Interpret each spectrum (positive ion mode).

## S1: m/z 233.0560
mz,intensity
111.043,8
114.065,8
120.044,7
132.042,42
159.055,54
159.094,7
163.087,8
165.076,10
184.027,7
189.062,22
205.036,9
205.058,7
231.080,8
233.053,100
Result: Best ion formula, uncertain: C11H9N2O4+. Eluted at 2.2 min.

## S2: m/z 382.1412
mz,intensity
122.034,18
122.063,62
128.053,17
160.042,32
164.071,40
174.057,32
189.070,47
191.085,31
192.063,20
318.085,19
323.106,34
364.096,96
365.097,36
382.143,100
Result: By mass alone: 122.034 C5H4N3O+. No confident formula. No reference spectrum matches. Eluted at 2.2 min.

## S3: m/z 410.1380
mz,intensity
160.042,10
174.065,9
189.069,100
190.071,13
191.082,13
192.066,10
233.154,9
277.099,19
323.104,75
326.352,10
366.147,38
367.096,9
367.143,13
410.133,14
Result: Neutral losses: CO2 to 366.147. Tentative formulas, best first: C18H24N3O6S+ 0.37. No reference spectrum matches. Eluted at 2.1 min.

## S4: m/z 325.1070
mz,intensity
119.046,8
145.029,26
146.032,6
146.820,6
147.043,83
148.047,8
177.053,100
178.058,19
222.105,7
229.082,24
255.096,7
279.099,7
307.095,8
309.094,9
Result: Ion C19H17O5+, likely [M+H]+ of C19H16O5; structure open. Much of the strong signal is not assigned to this ion. Eluted at 4.5 min.

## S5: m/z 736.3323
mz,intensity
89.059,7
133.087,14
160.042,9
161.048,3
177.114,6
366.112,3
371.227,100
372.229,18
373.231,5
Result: By mass alone: 133.087 C6H13O3+, 89.059 C4H9O2+. No confident formula. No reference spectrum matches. Eluted at 2.6 min.

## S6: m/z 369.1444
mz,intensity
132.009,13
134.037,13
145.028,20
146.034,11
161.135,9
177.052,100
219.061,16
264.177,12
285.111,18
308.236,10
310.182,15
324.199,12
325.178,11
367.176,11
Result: Best ion formula, uncertain: C20H21N2O5+. Eluted at 4.7 min.

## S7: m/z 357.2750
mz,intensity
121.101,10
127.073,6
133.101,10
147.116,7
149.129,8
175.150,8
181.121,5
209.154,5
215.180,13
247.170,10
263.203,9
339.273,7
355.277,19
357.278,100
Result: By mass alone: 133.101 C10H13+, 121.101 C9H13+. No confident formula. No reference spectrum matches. Eluted at 6.7 min.

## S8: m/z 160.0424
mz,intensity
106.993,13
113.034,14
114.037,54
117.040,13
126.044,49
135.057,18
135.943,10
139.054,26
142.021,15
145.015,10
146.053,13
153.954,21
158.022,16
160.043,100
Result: Ion C6H10NO2S+, likely [M+H]+ of C6H9NO2S; structure open. Much of the strong signal is not assigned to this ion. Eluted at 2.3 min.

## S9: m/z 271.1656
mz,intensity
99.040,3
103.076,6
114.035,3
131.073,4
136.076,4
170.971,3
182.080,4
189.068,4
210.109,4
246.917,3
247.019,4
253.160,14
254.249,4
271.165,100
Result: By mass alone: 136.076 C8H10NO+, 103.076 C5H11O2+. No confident formula. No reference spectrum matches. Eluted at 2.4 min.

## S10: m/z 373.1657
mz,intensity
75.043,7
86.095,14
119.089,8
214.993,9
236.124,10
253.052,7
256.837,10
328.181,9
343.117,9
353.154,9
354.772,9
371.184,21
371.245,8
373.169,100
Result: By mass alone: 75.043 C3H7O2+. No confident formula. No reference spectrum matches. Eluted at 2.2 min.

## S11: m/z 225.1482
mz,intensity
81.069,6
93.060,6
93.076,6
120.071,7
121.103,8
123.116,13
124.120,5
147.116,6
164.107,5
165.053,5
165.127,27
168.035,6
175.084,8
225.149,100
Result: Composition C13H21O3+; not identified further. Eluted at 3.2 min.

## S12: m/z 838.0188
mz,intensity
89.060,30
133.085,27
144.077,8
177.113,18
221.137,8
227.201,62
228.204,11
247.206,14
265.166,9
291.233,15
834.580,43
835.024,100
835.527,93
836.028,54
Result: By mass alone: 89.060 C4H9O2+. No confident formula. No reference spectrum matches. Eluted at 6.2 min.

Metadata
Source: Homo sapiens
Mass spectrometer: maXis
Study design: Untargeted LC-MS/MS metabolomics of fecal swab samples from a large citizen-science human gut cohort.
Clinical group: unhealthy (not otherwise specified)
Material: feces
Extract: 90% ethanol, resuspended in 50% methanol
Study: AmericanGut3K dataset
